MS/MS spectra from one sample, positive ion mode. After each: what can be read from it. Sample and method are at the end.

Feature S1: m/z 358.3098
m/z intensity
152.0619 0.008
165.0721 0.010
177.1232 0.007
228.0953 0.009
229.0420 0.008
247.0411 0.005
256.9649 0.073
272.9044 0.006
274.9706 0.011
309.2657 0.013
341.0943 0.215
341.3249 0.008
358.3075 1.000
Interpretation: Tentative composition C22H41NNaO+. Another ion of the same compound would help confirm this. Eluted at 3.9 min.

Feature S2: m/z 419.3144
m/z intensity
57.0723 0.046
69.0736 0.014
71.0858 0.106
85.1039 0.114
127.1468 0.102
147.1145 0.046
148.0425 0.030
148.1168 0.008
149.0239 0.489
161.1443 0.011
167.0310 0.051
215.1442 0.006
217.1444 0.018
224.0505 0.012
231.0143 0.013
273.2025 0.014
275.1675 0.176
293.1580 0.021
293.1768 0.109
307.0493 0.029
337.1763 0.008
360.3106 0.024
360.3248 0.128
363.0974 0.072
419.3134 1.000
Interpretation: Ion C26H43O4+, likely [M+H]+ of C26H42O4; structure open. A better scan would help confirm this. (p = 0.82). Eluted at 4.6 min.
Peaks: 71.0858 = C5H11+; 149.0239 = C8H5O3+; 293.1768 = C17H25O4+ loss of C9H18; 419.3134 = C26H43O4+ precursor
Possible structures for C26H42O4 [M+H]+ (probability): bis(4,5-dimethylheptyl) benzene-1,2-dicarboxylate, CCC(C)C(C)CCCOC(=O)c1ccccc1C(=O)OCCCC(C)C(C)CC (4%); bis(3,4,4-trimethylhexyl) benzene-1,2-dicarboxylate, CCC(C)(C)C(C)CCOC(=O)c1ccccc1C(=O)OCCC(C)C(C)(C)CC (4%); Bis(3,5,5-trimethylhexyl) phthalate, CC(CCOC(=O)c1ccccc1C(=O)OCCC(C)CC(C)(C)C)CC(C)(C)C (3%); something else (89%)

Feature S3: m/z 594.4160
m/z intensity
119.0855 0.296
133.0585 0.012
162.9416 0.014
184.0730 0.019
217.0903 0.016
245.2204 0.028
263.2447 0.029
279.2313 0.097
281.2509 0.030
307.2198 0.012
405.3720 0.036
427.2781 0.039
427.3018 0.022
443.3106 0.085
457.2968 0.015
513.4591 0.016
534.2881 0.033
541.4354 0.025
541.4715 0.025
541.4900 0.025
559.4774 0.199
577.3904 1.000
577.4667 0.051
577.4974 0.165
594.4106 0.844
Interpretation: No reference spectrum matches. Formula: undetermined. Losses from the precursor: NH3 to 577.3904. Low-mass fragments fit 119.0855 C9H11+. Eluted at 4.4 min.

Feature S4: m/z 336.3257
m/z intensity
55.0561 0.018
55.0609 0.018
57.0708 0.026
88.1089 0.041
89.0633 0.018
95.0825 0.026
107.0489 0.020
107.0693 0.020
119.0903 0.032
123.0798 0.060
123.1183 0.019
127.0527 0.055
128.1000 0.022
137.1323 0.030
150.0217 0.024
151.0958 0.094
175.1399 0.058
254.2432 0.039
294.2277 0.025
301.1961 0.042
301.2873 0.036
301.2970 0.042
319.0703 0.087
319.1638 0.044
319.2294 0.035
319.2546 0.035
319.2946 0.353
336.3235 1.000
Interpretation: Tentative composition C22H42NO+. A better scan would help confirm this. Eluted at 4.3 min.

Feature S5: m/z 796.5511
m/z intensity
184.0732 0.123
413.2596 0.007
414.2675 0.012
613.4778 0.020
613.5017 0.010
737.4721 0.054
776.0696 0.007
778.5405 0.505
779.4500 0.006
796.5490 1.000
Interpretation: Ion C44H79NO9P+, likely [M+H]+ of C44H78NO9P; structure open. (p = 0.76). Eluted at 4.2 min.
Peaks: 184.0732 = C5H15NO4P+; 737.4721 = C41H70O9P+ loss of C3H9N; 778.5405 = C44H77NO8P+ loss of H2O; 796.5490 = C44H79NO9P+ precursor

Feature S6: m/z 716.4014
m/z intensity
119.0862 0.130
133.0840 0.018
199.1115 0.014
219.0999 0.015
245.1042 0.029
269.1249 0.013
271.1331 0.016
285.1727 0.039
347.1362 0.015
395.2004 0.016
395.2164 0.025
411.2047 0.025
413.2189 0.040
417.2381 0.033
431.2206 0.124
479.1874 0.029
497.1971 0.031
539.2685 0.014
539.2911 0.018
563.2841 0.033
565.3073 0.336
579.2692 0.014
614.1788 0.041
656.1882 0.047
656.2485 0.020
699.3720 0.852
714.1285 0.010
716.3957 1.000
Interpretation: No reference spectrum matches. Formula: undetermined. Losses from the precursor: NH3 to 699.3720. Low-mass fragments fit 119.0862 C9H11+. Eluted at 4.2 min.

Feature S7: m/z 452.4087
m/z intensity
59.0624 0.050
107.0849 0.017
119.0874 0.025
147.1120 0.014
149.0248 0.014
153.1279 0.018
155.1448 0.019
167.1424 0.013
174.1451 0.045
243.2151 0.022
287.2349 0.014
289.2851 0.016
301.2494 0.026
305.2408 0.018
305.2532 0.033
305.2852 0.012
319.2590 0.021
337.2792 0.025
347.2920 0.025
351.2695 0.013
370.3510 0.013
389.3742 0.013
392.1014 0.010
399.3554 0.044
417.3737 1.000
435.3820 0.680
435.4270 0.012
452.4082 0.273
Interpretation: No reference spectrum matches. Ranked ion formulas (unconfirmed): C28H54NO3+, score 0.85. Under C28H54NO3+: main product ions: 435.3820 C28H51O3+, 417.3737 C28H49O2+. Losses from the precursor: NH3 to 435.3820. Eluted at 4.0 min.

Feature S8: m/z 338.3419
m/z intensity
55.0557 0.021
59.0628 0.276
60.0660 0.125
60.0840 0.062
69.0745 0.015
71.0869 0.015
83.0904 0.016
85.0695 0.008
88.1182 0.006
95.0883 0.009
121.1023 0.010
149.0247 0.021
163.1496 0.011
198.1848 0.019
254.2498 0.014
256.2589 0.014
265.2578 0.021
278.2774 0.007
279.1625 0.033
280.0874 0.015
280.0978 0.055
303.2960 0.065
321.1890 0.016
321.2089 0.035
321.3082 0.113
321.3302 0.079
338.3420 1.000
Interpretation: Composition C22H44NO+; not identified further. A better scan would help confirm this. Eluted at 4.1 min.

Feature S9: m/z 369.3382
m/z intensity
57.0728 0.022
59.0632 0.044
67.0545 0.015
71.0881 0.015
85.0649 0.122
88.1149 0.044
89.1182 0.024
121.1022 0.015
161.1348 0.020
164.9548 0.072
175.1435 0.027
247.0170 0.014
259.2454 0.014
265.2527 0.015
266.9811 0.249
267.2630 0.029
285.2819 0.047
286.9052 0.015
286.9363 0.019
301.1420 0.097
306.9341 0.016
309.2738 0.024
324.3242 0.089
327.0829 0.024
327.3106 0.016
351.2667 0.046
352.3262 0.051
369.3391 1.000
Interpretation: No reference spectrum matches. Formula: undetermined. Low-mass fragments fit 121.1022 C9H13+, 67.0545 C5H7+. Eluted at 4.0 min.

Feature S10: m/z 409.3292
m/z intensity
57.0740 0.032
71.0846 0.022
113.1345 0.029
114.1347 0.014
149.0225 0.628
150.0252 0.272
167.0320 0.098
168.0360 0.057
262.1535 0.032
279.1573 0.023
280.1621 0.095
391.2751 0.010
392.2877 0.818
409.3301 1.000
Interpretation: Tentative composition C23H46NaO4+. Another ion of the same compound would help confirm this. Eluted at 4.1 min.

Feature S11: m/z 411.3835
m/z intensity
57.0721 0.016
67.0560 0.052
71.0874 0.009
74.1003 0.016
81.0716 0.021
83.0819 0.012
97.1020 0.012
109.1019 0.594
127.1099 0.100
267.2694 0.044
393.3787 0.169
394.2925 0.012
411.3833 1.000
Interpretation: Composition C26H51O3+; not identified further. Class: Fatty Acyls. A better scan would help confirm this. (p = 0.98). Eluted at 4.6 min.
Peaks: 109.1019 = C8H13+; 267.2694 = C18H35O+ loss of C8H16O2; 411.3833 = C26H51O3+ precursor

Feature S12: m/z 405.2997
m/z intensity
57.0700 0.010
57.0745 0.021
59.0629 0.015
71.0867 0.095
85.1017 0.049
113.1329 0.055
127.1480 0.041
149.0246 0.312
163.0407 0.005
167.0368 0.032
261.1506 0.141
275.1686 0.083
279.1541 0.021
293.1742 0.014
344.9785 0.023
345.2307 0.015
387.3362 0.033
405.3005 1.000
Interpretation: Composition C25H41O4+; not identified further. A better scan would help confirm this. Eluted at 4.4 min.

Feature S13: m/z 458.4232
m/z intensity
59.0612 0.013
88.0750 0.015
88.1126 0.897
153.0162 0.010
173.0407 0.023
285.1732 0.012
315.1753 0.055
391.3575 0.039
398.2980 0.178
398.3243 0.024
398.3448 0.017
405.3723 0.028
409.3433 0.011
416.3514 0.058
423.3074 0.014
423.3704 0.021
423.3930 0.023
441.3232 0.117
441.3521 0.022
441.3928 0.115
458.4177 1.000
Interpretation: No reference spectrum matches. Ranked ion formulas (unconfirmed): C27H56NO4+, score 0.66. Under C27H56NO4+: fragments: 441.3928 C27H53O4+, 391.3575 C26H47O2+. Eluted at 4.2 min.

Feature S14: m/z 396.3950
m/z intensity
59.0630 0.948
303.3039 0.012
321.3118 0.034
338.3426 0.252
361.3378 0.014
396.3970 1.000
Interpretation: Tentative composition C24H50N3O+. Another ion of the same compound would help confirm this. Eluted at 4.5 min.

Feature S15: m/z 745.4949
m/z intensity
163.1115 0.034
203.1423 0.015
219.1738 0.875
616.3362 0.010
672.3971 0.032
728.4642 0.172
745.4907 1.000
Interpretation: [M+NH4]+ of C44H61N3O6; best candidate, uncertain: CC(C)(C)c1cc(Cn2c(=O)n(Cc3cc(C(C)(C)C)c(O)c(C(C)(C)C)c3)c(=O)n(Cc3cc(C(C)(C)C)c(O)c(C(C)(C)C)c3)c2=O)ccc1O. Class: Benzene and substituted derivatives. (p = 0.67). Eluted at 4.2 min.
Peaks: 219.1738 = C15H23O+; 728.4642 = C44H62N3O6+ loss of NH3; 745.4907 = C44H65N4O6+ precursor
Possible structures for C44H61N3O6 [M+NH4]+ (probability): CC(C)(C)c1cc(Cn2c(=O)n(Cc3cc(C(C)(C)C)c(O)c(C(C)(C)C)c3)c(=O)n(Cc3cc(C(C)(C)C)c(O)c(C(C)(C)C)c3)c2=O)ccc1O (67%); something else (33%)

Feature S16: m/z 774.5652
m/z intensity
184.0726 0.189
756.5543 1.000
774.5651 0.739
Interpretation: Probably PC 34:2;O, C42H80NO9P, as [M+H]+. (p = 0.80). Eluted at 4.5 min.
Peaks: 184.0726 = C5H15NO4P+; 756.5543 = C42H79NO8P+ loss of H2O; 774.5651 = C42H81NO9P+ precursor

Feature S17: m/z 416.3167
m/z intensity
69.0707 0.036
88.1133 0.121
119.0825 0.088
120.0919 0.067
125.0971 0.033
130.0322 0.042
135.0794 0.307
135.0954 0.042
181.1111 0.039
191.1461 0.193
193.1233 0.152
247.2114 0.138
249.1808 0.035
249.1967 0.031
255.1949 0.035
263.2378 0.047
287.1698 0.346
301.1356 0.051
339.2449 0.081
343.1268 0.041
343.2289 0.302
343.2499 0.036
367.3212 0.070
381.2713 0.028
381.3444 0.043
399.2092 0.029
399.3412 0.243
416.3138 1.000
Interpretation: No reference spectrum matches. Formula: undetermined. Low-mass fragments fit 125.0971 C8H13O+, 69.0707 C5H9+. Eluted at 4.4 min.

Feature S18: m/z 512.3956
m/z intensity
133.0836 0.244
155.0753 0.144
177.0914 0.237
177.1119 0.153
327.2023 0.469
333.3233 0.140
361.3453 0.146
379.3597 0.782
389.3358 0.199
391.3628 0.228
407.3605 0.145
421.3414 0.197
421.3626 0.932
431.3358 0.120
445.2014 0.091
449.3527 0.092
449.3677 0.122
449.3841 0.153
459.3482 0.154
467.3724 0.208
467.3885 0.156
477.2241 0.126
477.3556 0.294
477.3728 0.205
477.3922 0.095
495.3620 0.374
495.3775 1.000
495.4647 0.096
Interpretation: Composition C29H54NO6+; not identified further. A better scan would help confirm this. Eluted at 3.9 min.

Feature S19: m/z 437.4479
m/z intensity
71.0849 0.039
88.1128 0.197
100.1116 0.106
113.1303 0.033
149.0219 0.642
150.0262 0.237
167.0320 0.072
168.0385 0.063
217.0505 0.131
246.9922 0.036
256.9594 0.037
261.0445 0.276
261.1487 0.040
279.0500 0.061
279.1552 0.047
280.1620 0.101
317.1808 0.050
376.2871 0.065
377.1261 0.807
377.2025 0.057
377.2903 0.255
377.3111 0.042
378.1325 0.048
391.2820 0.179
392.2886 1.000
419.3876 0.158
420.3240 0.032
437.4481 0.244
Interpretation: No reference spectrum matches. Formula: undetermined. Low-mass fragments fit 100.1116 C6H14N+, 88.1128 C5H14N+. Eluted at 4.5 min.

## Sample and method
Run type: pooled QC
Title: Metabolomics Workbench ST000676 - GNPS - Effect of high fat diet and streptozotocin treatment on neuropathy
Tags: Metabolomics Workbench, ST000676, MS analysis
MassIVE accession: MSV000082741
